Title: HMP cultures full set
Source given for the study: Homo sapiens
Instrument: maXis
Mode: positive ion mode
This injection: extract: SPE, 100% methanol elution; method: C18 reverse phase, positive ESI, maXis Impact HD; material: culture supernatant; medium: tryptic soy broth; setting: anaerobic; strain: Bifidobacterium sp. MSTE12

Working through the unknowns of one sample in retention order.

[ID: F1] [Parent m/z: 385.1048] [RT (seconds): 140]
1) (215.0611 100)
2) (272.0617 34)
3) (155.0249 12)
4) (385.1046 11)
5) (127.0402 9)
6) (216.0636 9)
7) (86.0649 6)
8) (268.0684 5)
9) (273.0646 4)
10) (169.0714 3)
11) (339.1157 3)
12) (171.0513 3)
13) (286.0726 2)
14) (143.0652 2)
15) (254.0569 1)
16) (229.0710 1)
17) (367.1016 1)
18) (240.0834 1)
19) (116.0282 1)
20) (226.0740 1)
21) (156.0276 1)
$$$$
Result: Ranked ion formulas (unconfirmed): C16H21N2O7S+ (score 0.10, explains 90%).

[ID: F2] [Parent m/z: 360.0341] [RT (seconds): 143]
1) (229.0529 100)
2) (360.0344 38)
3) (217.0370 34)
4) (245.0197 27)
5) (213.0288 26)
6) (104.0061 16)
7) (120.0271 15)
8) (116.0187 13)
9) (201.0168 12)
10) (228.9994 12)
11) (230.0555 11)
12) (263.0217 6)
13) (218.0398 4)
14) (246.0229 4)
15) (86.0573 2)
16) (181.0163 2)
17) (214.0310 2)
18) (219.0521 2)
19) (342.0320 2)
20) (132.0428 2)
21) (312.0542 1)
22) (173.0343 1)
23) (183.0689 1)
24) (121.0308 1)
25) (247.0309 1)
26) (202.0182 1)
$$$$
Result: Not annotated.

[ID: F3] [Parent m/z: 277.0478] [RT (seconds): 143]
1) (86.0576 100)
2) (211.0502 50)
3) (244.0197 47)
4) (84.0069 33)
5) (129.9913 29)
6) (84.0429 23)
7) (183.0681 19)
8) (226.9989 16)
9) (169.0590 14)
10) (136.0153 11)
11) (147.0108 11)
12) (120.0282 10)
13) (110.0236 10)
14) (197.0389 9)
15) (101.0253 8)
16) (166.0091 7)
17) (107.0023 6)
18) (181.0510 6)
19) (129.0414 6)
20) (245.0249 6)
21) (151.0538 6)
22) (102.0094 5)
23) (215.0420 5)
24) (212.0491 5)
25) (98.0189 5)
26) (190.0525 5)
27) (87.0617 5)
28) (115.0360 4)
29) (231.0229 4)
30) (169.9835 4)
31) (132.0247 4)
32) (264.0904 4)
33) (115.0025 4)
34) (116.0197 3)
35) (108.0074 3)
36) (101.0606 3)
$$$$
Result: Fragments with one fitting formula: 110.0236 C5H4NO2+, 84.0069 C3H2NO2+.
